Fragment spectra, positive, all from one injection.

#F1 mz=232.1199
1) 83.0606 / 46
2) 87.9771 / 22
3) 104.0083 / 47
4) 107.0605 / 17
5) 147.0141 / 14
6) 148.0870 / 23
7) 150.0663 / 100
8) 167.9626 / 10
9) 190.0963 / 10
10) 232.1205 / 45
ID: Likely formula C11H13N5O ([M+H]+, ion C11H14N5O+). This scan alone may not settle the call. Retention time: 7.2 min.
Peak assignments: 232.1205 = precursor; 190.0963 = C10H12N3O+ loss of CH2N2; 150.0663 = C7H8N3O+ loss of C4H6N2; 148.0870 = C8H10N3+ loss of C3H4N2O; 107.0605 = C6H7N2+; 83.0606 = C4H7N2+

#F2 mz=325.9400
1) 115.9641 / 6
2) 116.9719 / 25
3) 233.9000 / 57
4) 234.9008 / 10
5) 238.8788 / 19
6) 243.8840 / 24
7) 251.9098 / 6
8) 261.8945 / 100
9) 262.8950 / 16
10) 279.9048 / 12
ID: Reads as inorganic or metal-containing ion. Retention time: 6.9 min.

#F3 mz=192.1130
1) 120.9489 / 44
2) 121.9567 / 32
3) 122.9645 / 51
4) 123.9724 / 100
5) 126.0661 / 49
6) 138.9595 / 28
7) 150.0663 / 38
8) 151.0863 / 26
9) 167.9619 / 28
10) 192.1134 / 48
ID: Best ion formula, uncertain: C10H14N3O+. The call may need more than this one scan. Retention time: 6.9 min.

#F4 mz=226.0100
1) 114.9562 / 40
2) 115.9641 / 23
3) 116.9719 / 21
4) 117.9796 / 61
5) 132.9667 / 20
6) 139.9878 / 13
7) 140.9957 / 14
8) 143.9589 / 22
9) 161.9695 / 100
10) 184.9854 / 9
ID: Reads as inorganic or metal-containing ion. Retention time: 7.0 min.

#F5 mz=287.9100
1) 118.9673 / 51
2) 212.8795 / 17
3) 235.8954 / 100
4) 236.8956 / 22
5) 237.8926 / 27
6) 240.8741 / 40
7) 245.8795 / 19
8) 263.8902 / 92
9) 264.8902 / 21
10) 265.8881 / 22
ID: Reads as inorganic or metal-containing ion. Retention time: 7.0 min.

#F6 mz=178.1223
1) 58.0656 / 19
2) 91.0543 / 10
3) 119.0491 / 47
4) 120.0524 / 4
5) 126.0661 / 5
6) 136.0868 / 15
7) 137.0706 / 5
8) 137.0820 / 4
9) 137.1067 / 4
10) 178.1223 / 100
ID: Losses from the precursor: C3H9N to 119.0491. Fragments with one fitting formula: 91.0543 C7H7+, 58.0656 C3H8N+. Retention time: 7.3 min.

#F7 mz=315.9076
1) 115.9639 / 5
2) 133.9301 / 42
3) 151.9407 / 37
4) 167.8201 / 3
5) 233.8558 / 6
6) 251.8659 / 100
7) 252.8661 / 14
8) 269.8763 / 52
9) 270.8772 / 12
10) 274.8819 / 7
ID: Reads as inorganic or metal-containing ion. Retention time: 7.1 min.

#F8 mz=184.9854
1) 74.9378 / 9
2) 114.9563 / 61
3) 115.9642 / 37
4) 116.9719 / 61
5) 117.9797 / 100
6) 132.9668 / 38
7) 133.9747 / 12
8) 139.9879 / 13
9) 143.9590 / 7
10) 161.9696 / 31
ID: Reads as inorganic or metal-containing ion. Retention time: 7.2 min.

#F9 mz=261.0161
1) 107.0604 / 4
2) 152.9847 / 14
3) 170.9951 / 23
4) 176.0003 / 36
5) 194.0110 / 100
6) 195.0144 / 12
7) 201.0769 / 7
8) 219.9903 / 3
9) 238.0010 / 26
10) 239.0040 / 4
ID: Ranked ion formulas (unconfirmed): C8H9N2O6S+ 0.16. Retention time: 6.9 min.

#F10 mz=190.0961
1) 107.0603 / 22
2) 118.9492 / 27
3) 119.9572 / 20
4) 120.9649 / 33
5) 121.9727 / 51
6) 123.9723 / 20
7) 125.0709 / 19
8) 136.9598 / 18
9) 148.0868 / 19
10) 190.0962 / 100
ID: Losses from the precursor: C2H2O to 148.0868. Retention time: 7.1 min.

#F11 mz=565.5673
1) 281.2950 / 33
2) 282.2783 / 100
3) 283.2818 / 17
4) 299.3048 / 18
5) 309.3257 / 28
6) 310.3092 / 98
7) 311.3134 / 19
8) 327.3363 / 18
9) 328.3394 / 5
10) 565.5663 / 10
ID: Likely N-[2-(hexadecanoylamino)ethyl]octadecanamide, CCCCCCCCCCCCCCCCCC(=O)NCCNC(=O)CCCCCCCCCCCCCCC or a close isomer (C36H72N2O2, [M+H]+). Likely class: Fatty Acyls. Retention time: 7.3 min.
Peak assignments: 565.5663 = precursor; 327.3363 = C20H43N2O+; 310.3092 = C20H40NO+; 309.3257 = C20H41N2+; 299.3048 = C18H39N2O+; 282.2783 = C18H36NO+; 281.2950 = C18H37N2+
Chance of each structure for C36H72N2O2 [M+H]+: N-[2-(hexadecanoylamino)ethyl]octadecanamide, CCCCCCCCCCCCCCCCCC(=O)NCCNC(=O)CCCCCCCCCCCCCCC 73%; none of these 27%

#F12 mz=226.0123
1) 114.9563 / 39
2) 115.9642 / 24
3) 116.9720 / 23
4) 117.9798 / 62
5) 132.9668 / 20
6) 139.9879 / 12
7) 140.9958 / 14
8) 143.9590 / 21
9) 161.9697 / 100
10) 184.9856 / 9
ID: Reads as inorganic or metal-containing ion. Retention time: 7.2 min.

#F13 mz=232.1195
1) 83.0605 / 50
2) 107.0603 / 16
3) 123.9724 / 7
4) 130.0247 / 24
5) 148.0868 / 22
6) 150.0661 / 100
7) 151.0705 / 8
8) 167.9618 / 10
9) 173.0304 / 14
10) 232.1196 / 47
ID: Likely formula C11H13N5O ([M+H]+, ion C11H14N5O+). Retention time: 7.0 min.
Peak assignments: 232.1196 = precursor; 150.0661 = C7H8N3O+ loss of C4H6N2; 148.0868 = C8H10N3+ loss of C3H4N2O; 107.0603 = C6H7N2+; 83.0605 = C4H7N2+

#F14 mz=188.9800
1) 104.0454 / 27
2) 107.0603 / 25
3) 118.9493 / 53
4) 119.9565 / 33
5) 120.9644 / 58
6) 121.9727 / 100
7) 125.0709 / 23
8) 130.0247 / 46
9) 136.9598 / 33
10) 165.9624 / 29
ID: Reads as inorganic or metal-containing ion. Retention time: 7.0 min.

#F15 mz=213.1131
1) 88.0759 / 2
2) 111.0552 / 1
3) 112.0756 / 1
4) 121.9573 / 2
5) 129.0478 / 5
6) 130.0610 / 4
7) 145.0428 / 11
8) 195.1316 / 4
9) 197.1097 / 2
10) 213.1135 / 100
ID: Fragments with one fitting formula: 88.0759 C4H10NO+. Retention time: 7.3 min.

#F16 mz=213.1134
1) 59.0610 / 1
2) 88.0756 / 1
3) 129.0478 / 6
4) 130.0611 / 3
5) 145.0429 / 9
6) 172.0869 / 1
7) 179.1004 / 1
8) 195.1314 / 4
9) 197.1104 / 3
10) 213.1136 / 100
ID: Fragments with one fitting formula: 59.0610 C2H7N2+. Retention time: 7.4 min.

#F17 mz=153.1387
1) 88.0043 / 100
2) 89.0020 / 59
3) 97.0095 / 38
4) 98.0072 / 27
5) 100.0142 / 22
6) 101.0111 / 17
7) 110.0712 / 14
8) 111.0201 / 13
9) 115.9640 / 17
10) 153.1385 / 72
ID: Best ion formula, uncertain: C9H17N2+. The call may need more than this one scan. Some main peaks are unassigned, so the spectrum may be mixed. Retention time: 7.2 min.

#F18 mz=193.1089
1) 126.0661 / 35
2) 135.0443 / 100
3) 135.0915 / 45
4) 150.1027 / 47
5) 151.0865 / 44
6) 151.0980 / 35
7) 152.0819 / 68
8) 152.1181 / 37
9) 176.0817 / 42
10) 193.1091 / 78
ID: Best ion formula, uncertain: C9H13N4O+. Another ion of the same compound would help confirm this. Retention time: 7.3 min.
Peak assignments: 193.1091 = precursor; 176.0817 = C9H10N3O+ loss of NH3; 152.0819 = C7H10N3O+ loss of C2H3N; 151.0980 = C7H11N4+ loss of C2H2O; 151.0865 = C8H11N2O+ loss of CH2N2; 150.1027 = C8H12N3+ loss of HNCO; 135.0915 = C8H11N2+ loss of CH2N2O; 126.0661 = C5H8N3O+ loss of C4H5N

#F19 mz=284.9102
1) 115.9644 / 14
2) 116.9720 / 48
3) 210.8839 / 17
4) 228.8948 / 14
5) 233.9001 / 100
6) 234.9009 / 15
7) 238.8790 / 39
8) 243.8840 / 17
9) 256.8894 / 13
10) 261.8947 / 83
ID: Reads as inorganic or metal-containing ion. Retention time: 7.3 min.

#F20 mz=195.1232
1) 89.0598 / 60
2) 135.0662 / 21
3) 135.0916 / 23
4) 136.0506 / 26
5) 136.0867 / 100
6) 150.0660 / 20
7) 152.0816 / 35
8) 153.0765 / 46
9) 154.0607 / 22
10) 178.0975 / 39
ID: Best ion formula, uncertain: C9H15N4O+. Another ion of the same compound would help confirm this. Retention time: 7.0 min.
Peak assignments: 178.0975 = C9H12N3O+ loss of NH3; 153.0765 = C6H9N4O+ loss of C3H6; 152.0816 = C7H10N3O+ loss of C2H5N; 150.0660 = C7H8N3O+ loss of C2H7N; 136.0867 = C7H10N3+ loss of C2H5NO; 136.0506 = C6H6N3O+ loss of C3H9N; 135.0916 = C8H11N2+ loss of CH4N2O; 135.0662 = C6H7N4+ loss of C3H8O

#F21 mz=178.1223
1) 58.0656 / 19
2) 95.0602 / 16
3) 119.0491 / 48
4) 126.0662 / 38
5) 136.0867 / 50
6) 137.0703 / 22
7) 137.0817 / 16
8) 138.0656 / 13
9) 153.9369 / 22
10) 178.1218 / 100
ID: Ion formula C11H16NO+; adduct and structure open. This scan alone may not settle the call. Retention time: 7.1 min.

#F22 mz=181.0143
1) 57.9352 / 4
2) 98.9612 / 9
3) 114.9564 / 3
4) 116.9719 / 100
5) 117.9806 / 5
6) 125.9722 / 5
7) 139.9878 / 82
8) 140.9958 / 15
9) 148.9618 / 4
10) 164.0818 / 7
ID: Reads as inorganic or metal-containing ion. Retention time: 6.9 min.

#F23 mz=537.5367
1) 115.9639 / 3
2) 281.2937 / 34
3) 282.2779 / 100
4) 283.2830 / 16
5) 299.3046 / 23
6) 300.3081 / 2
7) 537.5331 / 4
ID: [M+H]+ of C34H68N2O2; a weak lead is N-[2-(hexadecanoylamino)ethyl]hexadecanamide, CCCCCCCCCCCCCCCC(=O)NCCNC(=O)CCCCCCCCCCCCCCC or something close to it. Likely class: Fatty Acyls. Retention time: 7.1 min.
Peak assignments: 537.5331 = precursor; 299.3046 = C18H39N2O+; 282.2779 = C18H36NO+; 281.2937 = C18H37N2+
Chance of each structure for C34H68N2O2 [M+H]+: N-[2-(hexadecanoylamino)ethyl]hexadecanamide, CCCCCCCCCCCCCCCC(=O)NCCNC(=O)CCCCCCCCCCCCCCC 68%; none of these 32%

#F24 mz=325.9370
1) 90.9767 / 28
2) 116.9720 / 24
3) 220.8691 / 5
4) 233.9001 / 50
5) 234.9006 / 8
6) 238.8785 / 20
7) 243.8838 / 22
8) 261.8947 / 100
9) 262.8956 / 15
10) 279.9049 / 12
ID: Reads as inorganic or metal-containing ion. Retention time: 7.2 min.

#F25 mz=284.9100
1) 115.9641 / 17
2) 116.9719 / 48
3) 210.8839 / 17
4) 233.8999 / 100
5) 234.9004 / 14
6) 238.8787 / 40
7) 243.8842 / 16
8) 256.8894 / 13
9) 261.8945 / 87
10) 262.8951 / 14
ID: Reads as inorganic or metal-containing ion. Retention time: 7.2 min.

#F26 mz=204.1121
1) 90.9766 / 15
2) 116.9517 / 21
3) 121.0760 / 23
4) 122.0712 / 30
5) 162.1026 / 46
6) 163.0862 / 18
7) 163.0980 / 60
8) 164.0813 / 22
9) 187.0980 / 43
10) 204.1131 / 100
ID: Best ion formula, uncertain: C11H14N3O+. This scan alone may not settle the call. Retention time: 7.4 min.
Peak assignments: 204.1131 = precursor; 164.0813 = C8H10N3O+ loss of C3H4; 163.0862 = C9H11N2O+ loss of C2H3N; 162.1026 = C9H12N3+ loss of C2H2O; 122.0712 = C6H8N3+ loss of C5H6O; 121.0760 = C7H9N2+ loss of C4H5NO

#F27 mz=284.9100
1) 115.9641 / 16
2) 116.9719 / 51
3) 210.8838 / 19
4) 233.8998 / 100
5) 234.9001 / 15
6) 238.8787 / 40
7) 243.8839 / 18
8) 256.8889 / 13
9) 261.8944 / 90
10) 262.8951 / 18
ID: Reads as inorganic or metal-containing ion. Retention time: 7.0 min.

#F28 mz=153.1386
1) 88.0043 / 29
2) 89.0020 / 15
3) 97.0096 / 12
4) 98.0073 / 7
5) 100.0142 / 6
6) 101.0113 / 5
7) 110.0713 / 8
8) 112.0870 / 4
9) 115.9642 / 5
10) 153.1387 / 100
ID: Best ion formula, uncertain: C9H17N2+. The call may need more than this one scan. Retention time: 7.3 min.

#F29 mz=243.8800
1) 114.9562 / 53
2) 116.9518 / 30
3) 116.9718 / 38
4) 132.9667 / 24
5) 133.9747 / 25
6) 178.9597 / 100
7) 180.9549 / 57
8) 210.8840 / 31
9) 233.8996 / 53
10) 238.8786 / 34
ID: Reads as inorganic or metal-containing ion. Retention time: 7.0 min.

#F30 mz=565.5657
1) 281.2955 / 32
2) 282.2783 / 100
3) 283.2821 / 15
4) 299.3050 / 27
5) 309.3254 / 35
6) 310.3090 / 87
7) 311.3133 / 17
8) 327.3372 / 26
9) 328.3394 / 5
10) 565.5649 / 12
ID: Likely N-[2-(hexadecanoylamino)ethyl]octadecanamide, CCCCCCCCCCCCCCCCCC(=O)NCCNC(=O)CCCCCCCCCCCCCCC or a close isomer (C36H72N2O2, [M+H]+). Likely class: Fatty Acyls. Retention time: 7.0 min.
Peak assignments: 565.5649 = precursor; 327.3372 = C20H43N2O+; 310.3090 = C20H40NO+; 309.3254 = C20H41N2+; 299.3050 = C18H39N2O+; 282.2783 = C18H36NO+; 281.2955 = C18H37N2+
Chance of each structure for C36H72N2O2 [M+H]+: N-[2-(hexadecanoylamino)ethyl]octadecanamide, CCCCCCCCCCCCCCCCCC(=O)NCCNC(=O)CCCCCCCCCCCCCCC 73%; none of these 27%

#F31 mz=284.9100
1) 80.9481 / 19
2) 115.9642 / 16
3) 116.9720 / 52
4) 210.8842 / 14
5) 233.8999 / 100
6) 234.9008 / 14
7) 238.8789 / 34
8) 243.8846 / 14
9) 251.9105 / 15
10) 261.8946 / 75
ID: Reads as inorganic or metal-containing ion. Retention time: 7.5 min.

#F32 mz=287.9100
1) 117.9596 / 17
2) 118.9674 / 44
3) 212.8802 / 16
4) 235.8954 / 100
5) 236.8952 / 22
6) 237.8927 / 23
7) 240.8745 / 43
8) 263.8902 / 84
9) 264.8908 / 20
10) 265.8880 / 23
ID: Reads as inorganic or metal-containing ion. Retention time: 7.2 min.

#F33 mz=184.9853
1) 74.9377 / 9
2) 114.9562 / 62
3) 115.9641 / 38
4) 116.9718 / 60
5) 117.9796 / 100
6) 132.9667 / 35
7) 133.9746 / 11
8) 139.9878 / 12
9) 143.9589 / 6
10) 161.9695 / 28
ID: Reads as inorganic or metal-containing ion. Retention time: 6.9 min.

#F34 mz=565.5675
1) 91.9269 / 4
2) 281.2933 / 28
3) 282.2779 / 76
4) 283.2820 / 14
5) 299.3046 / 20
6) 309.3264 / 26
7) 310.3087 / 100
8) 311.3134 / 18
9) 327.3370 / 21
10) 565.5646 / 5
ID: Likely N-[2-(hexadecanoylamino)ethyl]octadecanamide, CCCCCCCCCCCCCCCCCC(=O)NCCNC(=O)CCCCCCCCCCCCCCC or a close isomer (C36H72N2O2, [M+H]+). Likely class: Fatty Acyls. Retention time: 7.1 min.
Peak assignments: 565.5646 = precursor; 327.3370 = C20H43N2O+; 310.3087 = C20H40NO+; 309.3264 = C20H41N2+; 299.3046 = C18H39N2O+; 282.2779 = C18H36NO+; 281.2933 = C18H37N2+
Chance of each structure for C36H72N2O2 [M+H]+: N-[2-(hexadecanoylamino)ethyl]octadecanamide, CCCCCCCCCCCCCCCCCC(=O)NCCNC(=O)CCCCCCCCCCCCCCC 73%; none of these 27%

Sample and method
Source: Mus musculus
MS platform: Q Exactive
Preparation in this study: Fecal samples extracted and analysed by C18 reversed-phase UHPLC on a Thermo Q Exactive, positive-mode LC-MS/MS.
Medium: regular chow diet
Material: feces
Treatment: sleep disruption
Strain: C57BL/6N
Time: before sleep disruption
Method: C18 RP UHPLC, Q Exactive, positive mode
Latitude and longitude as deposited: 42.06 N, 87.67 W
Dataset: ONR MouseStudy
